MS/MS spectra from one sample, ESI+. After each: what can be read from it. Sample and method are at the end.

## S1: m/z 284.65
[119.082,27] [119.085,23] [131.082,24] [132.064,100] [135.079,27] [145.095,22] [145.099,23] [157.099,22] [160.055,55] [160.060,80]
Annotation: No confident match or formula. RT 14.3 min.

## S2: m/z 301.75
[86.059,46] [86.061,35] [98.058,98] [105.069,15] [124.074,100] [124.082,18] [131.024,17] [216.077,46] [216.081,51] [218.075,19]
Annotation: Unknown. RT 14.4 min.

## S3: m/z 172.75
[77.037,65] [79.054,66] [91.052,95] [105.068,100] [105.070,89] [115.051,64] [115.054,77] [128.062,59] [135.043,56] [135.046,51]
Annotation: No annotation. RT 14.3 min.

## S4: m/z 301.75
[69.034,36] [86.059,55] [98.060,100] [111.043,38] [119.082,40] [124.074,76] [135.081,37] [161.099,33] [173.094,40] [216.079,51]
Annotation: By mass alone: 69.034 C4H5O+. RT 14.4 min.

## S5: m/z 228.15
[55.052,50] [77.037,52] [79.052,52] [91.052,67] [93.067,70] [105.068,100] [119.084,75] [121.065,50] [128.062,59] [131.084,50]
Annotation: No annotation. RT 14.4 min.

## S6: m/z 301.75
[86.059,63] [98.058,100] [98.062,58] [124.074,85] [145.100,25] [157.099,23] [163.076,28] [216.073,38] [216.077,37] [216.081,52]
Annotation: No confident match or formula. RT 14.4 min.

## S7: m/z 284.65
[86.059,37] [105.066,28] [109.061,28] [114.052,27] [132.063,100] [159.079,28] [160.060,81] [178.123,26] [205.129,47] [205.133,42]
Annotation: Not annotated. RT 14.4 min.

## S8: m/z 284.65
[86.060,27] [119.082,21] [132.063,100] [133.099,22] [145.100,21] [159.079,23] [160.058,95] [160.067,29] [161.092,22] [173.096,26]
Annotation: Unassigned. RT 14.4 min.

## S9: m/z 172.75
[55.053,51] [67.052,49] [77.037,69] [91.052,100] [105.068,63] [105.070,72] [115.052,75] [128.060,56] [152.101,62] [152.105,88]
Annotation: Unassigned. RT 14.4 min.

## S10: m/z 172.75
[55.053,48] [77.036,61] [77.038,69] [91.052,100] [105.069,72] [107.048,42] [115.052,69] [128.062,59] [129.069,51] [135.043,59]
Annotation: Not annotated. RT 14.4 min.

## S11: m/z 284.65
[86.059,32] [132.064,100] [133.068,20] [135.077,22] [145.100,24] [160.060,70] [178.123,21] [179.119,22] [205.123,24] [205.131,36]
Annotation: Unassigned. RT 14.4 min.

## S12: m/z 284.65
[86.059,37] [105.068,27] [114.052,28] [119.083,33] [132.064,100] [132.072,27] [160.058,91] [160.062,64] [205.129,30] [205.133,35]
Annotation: Unknown. RT 14.4 min.

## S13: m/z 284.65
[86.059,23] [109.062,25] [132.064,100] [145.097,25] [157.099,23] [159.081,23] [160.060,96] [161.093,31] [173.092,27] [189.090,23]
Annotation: Unknown. RT 14.3 min.

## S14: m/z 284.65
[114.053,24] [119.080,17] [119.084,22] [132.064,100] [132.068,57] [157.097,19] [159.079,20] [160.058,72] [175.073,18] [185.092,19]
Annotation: Unknown. RT 14.3 min.

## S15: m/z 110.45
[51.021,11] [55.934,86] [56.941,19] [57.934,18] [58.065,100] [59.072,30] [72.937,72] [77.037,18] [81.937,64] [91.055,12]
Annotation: Not annotated. RT 14.4 min.

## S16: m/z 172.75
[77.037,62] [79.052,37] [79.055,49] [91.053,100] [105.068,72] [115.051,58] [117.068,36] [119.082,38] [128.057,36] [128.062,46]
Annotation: Unknown. RT 14.3 min.

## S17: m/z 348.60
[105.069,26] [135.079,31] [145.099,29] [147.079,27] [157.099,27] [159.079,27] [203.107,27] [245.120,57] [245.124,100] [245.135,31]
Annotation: No annotation. RT 14.4 min.

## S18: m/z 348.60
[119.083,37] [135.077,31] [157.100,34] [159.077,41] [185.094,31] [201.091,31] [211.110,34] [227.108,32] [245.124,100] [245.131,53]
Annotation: No annotation. RT 14.4 min.

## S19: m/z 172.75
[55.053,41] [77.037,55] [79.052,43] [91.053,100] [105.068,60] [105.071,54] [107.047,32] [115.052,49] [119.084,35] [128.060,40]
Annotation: No confident match or formula. RT 14.3 min.

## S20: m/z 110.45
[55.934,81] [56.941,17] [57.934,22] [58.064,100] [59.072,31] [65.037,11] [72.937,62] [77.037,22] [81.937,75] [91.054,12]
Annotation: No confident match or formula. RT 14.4 min.

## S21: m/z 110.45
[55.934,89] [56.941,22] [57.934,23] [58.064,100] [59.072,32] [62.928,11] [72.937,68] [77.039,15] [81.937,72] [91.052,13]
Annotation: Not annotated. RT 14.3 min.

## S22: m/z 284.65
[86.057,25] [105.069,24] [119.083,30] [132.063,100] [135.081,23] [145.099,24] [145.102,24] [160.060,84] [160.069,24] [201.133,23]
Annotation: Unknown. RT 14.3 min.

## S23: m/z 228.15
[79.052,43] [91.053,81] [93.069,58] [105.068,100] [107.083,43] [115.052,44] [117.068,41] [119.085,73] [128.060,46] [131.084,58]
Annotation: Unknown. RT 14.3 min.

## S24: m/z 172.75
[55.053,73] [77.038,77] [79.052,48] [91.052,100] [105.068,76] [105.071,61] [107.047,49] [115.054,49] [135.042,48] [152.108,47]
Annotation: No annotation. RT 14.4 min.

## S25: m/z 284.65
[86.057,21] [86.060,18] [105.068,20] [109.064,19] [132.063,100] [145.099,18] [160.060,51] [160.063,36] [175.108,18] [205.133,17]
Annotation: No confident match or formula. RT 14.4 min.

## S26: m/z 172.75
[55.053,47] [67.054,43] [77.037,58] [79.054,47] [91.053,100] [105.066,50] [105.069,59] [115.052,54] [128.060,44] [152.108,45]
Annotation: No confident match or formula. RT 14.4 min.

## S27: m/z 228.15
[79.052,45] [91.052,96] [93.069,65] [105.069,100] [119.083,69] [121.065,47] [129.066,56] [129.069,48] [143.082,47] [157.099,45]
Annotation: Unassigned. RT 14.4 min.

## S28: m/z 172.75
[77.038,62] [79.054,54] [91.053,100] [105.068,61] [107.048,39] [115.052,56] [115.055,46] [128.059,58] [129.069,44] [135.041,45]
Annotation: No annotation. RT 14.4 min.

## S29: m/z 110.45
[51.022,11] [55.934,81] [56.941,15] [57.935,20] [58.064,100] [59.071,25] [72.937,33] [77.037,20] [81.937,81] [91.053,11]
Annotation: Unassigned. RT 14.4 min.

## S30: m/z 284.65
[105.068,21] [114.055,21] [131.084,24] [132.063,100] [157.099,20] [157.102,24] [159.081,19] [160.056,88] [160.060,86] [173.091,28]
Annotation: No annotation. RT 14.4 min.

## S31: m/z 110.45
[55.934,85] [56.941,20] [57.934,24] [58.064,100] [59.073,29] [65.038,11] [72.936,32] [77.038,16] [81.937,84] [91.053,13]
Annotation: No annotation. RT 14.3 min.

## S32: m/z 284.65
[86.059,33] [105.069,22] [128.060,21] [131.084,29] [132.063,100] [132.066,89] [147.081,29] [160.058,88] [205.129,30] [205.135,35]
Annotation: No confident match or formula. RT 14.4 min.

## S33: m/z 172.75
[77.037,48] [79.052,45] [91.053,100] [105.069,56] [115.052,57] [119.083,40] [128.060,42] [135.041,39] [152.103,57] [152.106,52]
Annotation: Unassigned. RT 14.4 min.

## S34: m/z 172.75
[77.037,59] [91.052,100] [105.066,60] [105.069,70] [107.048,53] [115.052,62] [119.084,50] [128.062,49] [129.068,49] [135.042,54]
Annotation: Not annotated. RT 14.4 min.

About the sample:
Organism listed for the study: Water
Material: drinking water passive sampler extract
Method: in-house method, reversed-phase LC-HRMS
Tags: Network
Accession: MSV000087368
